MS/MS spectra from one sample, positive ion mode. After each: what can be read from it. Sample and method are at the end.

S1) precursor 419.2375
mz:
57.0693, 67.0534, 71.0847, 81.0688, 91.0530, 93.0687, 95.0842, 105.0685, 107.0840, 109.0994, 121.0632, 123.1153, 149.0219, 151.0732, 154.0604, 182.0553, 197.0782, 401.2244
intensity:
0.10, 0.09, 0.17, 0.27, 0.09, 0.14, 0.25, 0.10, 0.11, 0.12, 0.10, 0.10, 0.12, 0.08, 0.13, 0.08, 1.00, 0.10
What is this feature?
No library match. No formula scored well. Neutral losses: H2O to 401.2244. Fragments with one fitting formula: 71.0847 C5H11+, 57.0693 C4H9+. Observed at 444 s.

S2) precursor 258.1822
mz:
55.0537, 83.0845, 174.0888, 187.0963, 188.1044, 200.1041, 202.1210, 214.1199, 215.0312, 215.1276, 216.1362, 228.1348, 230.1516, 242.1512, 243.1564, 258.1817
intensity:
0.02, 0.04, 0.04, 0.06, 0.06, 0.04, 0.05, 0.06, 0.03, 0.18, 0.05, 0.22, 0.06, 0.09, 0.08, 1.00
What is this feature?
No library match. Formula candidates: C12H24N3O3+ 0.58. The first would be C12H23N3O3 as [M+H]+. If C12H24N3O3+: fragments: 242.1512 C11H20N3O3+, 230.1516 C10H20N3O3+, 228.1348 C10H18N3O3+, 216.1362 C9H18N3O3+, 214.1199 C9H16N3O3+, 200.1041 C8H14N3O3+, 188.1044 C7H14N3O3+, 174.0888 C6H12N3O3+, 83.0845 C6H11+, 55.0537 C4H7+. Neutral losses: C2H4 to 230.1516, C3H6 to 216.1362. Observed at 466 s.

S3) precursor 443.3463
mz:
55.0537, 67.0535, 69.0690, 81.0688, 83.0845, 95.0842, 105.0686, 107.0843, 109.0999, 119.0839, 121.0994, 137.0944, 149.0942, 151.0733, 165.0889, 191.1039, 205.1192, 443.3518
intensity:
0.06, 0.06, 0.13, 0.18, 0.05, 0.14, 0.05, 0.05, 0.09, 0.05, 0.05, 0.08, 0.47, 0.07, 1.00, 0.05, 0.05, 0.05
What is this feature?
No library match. No formula scored well. Fragments with one fitting formula: 69.0690 C5H9+, 55.0537 C4H7+. Observed at 452 s.

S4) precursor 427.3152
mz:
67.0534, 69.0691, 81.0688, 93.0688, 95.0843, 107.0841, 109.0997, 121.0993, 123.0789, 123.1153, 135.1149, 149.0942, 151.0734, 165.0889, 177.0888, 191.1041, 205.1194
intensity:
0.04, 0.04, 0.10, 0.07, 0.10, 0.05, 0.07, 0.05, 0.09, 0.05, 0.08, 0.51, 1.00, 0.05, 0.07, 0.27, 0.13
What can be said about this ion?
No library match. Formula candidates: C26H44NaO3+ 0.21. Observed at 463 s.

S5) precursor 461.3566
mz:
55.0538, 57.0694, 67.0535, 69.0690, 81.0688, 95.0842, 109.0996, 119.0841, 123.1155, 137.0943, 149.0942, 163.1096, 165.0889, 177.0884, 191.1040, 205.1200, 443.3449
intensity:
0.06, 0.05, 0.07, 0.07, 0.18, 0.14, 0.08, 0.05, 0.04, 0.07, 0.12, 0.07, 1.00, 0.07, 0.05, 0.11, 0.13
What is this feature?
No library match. No formula scored well. Neutral losses: H2O to 443.3449. Fragments with one fitting formula: 69.0690 C5H9+, 55.0538 C4H7+. Observed at 472 s.

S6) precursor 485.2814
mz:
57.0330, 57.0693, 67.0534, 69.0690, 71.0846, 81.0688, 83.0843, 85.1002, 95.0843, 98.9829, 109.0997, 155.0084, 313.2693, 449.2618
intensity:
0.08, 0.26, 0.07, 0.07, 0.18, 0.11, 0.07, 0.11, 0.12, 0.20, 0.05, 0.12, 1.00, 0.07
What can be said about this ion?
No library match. No formula scored well. Fragments with one fitting formula: 85.1002 C6H13+, 83.0843 C6H11+, 71.0846 C5H11+, 69.0690 C5H9+, 57.0693 C4H9+, 57.0330 C3H5O+. Observed at 432 s.

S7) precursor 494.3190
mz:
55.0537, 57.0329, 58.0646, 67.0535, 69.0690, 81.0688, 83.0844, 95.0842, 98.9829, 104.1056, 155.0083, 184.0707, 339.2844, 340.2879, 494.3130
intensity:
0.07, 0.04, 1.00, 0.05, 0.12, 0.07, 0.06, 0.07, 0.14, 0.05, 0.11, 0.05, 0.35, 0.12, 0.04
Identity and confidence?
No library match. No formula scored well. Fragments with one fitting formula: 83.0844 C6H11+, 69.0690 C5H9+, 58.0646 C3H8N+, 55.0537 C4H7+. Observed at 464 s.

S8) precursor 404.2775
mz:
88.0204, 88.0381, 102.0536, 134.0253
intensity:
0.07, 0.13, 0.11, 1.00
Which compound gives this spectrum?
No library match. No formula scored well. Fragments with one fitting formula: 102.0536 C4H8NO2+, 88.0381 C3H6NO2+. Observed at 438 s.

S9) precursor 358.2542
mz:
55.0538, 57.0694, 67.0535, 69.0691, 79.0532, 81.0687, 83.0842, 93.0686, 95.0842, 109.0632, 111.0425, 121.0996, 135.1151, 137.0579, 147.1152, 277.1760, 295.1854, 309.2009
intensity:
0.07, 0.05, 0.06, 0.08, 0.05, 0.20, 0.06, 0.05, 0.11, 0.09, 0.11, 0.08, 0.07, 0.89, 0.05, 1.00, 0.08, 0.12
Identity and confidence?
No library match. No formula scored well. Fragments with one fitting formula: 83.0842 C6H11+, 69.0691 C5H9+, 55.0538 C4H7+. Observed at 450 s.

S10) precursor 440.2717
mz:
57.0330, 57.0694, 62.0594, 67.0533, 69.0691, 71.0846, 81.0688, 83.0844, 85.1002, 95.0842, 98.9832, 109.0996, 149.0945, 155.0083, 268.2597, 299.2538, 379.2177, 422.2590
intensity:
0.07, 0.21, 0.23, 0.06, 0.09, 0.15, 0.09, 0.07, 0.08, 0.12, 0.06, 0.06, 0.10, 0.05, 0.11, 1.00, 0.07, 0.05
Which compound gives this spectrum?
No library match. No formula scored well. Neutral losses: C2H8NO4P to 299.2538. Fragments with one fitting formula: 85.1002 C6H13+, 83.0844 C6H11+, 71.0846 C5H11+, 69.0691 C5H9+, 62.0594 C2H8NO+, 57.0694 C4H9+, 57.0330 C3H5O+. Observed at 442 s.

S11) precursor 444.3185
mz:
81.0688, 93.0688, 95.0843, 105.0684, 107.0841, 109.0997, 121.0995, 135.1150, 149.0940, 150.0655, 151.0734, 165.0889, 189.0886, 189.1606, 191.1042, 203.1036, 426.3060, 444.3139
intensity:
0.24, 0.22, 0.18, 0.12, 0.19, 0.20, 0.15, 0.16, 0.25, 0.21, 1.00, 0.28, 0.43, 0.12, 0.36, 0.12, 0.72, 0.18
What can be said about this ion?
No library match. No formula scored well. Neutral losses: H2O to 426.3060. Observed at 462 s.

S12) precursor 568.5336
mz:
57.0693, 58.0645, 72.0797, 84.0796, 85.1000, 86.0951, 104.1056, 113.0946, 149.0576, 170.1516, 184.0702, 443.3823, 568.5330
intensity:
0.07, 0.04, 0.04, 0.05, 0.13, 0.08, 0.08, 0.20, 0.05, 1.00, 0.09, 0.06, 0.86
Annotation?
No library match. No formula scored well. Fragments with one fitting formula: 86.0951 C5H12N+, 85.1000 C6H13+, 57.0693 C4H9+. Observed at 458 s.

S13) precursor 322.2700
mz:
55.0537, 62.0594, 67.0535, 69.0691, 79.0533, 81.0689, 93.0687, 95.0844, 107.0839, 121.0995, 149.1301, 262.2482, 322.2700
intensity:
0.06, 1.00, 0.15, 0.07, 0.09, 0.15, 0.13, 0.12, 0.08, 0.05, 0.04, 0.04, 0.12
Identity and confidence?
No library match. No formula scored well. Fragments with one fitting formula: 69.0691 C5H9+, 62.0594 C2H8NO+, 55.0537 C4H7+. Observed at 451 s.

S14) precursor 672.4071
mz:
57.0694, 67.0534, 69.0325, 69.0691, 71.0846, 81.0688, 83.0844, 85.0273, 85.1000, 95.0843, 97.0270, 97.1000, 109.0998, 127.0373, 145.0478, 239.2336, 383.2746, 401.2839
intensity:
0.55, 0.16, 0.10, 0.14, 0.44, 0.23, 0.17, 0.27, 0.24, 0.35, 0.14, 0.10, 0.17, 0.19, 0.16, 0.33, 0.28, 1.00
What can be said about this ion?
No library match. No formula scored well. Fragments with one fitting formula: 97.1000 C7H13+, 85.1000 C6H13+, 83.0844 C6H11+, 71.0846 C5H11+, 69.0691 C5H9+, 57.0694 C4H9+. Observed at 452 s.

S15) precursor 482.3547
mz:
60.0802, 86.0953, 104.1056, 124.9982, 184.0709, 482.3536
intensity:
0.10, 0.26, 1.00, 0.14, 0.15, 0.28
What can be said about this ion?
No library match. No formula scored well. Fragments with one fitting formula: 86.0953 C5H12N+, 60.0802 C3H10N+. Observed at 457 s.

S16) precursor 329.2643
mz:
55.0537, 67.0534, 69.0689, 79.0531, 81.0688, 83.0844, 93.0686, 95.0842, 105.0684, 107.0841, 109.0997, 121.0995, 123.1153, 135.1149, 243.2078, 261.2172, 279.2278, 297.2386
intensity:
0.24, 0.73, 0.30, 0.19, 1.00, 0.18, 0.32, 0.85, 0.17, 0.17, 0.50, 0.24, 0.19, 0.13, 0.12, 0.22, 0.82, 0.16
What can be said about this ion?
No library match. No formula scored well. Neutral losses: CH4O to 297.2386. Fragments with one fitting formula: 83.0844 C6H11+, 69.0689 C5H9+, 55.0537 C4H7+. Observed at 473 s.

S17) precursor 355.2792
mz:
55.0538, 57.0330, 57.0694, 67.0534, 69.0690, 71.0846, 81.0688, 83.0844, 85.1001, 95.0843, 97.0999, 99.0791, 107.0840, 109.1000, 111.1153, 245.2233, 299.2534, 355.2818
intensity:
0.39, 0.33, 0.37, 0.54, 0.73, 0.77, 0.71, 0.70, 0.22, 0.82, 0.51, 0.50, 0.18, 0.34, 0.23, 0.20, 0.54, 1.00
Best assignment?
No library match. Formula candidates: C20H39N2OS+ 0.13. Fragments with one fitting formula: 97.0999 C7H13+, 85.1001 C6H13+, 83.0844 C6H11+, 71.0846 C5H11+, 69.0690 C5H9+, 57.0694 C4H9+, 57.0330 C3H5O+, 55.0538 C4H7+. Observed at 448 s.

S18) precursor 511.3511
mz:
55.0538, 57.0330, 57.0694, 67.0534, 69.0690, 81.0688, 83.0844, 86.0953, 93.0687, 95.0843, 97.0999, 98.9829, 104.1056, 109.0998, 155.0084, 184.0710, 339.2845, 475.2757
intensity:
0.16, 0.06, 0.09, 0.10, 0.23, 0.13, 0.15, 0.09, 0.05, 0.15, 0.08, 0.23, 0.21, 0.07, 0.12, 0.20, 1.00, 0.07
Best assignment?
Best ion formula, uncertain: C24H52N2O7P+. This ion alone may not settle the call. Observed at 465 s.

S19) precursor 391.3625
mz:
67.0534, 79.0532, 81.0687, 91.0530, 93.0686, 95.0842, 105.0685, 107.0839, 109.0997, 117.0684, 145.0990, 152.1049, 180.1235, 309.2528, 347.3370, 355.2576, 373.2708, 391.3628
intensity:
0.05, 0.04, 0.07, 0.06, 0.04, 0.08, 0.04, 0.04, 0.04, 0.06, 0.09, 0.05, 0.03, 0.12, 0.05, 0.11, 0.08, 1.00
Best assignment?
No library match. No formula scored well. Observed at 436 s.

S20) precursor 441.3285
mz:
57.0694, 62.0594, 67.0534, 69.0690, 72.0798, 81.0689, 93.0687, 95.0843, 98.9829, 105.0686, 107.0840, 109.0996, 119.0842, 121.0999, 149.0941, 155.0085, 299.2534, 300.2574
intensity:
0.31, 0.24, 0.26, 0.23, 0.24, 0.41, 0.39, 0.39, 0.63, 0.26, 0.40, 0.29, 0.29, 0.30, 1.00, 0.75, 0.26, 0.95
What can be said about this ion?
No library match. No formula scored well. Fragments with one fitting formula: 72.0798 C4H10N+, 69.0690 C5H9+, 62.0594 C2H8NO+, 57.0694 C4H9+. Observed at 439 s.

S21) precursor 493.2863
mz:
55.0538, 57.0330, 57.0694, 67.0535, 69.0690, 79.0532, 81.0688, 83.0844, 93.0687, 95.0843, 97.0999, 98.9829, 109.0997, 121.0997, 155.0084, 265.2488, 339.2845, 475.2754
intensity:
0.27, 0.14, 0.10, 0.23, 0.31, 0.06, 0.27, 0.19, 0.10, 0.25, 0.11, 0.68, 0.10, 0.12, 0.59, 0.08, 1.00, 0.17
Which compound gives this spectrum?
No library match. No formula scored well. Neutral losses: H2O to 475.2754. Fragments with one fitting formula: 97.0999 C7H13+, 83.0844 C6H11+, 69.0690 C5H9+, 57.0694 C4H9+, 57.0330 C3H5O+, 55.0538 C4H7+. Observed at 462 s.

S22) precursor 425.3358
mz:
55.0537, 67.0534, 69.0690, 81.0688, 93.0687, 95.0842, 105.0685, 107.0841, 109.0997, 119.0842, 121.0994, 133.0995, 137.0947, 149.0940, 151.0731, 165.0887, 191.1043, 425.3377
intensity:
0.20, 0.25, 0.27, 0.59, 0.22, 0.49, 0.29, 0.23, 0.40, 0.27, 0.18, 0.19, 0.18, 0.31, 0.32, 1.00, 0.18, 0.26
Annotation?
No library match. No formula scored well. Fragments with one fitting formula: 69.0690 C5H9+, 55.0537 C4H7+. Observed at 448 s.

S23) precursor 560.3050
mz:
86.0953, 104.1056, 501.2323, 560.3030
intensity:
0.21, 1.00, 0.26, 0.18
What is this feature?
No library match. No formula scored well. Neutral losses: C3H9N to 501.2323. Fragments with one fitting formula: 86.0953 C5H12N+. Often a marker: 86.0953 (leucine or isoleucine immonium); isomers are possible. Observed at 455 s.

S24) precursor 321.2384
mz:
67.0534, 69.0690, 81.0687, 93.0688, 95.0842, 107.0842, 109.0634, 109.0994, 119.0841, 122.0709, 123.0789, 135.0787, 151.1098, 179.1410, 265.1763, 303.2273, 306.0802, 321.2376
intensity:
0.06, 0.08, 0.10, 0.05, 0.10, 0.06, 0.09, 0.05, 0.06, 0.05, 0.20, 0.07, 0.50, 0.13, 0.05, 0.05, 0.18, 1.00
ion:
C5H7+, C5H9+, -, -, -, -, C5H10NaO+, -, -, -, C6H12NaO+ loss of C12H22O2, C7H12NaO+ loss of C11H22O2, C8H16NaO+ loss of C10H18O2, C10H20NaO+ loss of C8H14O2, C14H26NaO3+ loss of C4H8, C18H32NaO2+ loss of H2O, -, C18H34NaO3+ precursor
What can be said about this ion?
Best ion formula, uncertain: C18H34NaO3+. This ion alone may not settle the call. (p = 0.67). Observed at 435 s.

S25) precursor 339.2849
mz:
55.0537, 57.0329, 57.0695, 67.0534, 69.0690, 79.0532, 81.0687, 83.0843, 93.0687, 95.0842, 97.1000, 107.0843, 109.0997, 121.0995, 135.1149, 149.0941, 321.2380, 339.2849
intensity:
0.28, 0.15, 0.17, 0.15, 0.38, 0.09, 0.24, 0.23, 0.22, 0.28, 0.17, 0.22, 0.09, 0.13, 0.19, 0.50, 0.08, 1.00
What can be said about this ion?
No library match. No formula scored well. Fragments with one fitting formula: 97.1000 C7H13+, 83.0843 C6H11+, 69.0690 C5H9+, 57.0695 C4H9+, 57.0329 C3H5O+, 55.0537 C4H7+. Observed at 435 s.

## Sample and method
Sample origin: Mus musculus
Mass spectrometer: Q Exactive
Strain: C57BL/6J
Method: Q Exactive
Material: feces
Data set: Hyperglycemic Gut Antibiotic Resilience
Accession: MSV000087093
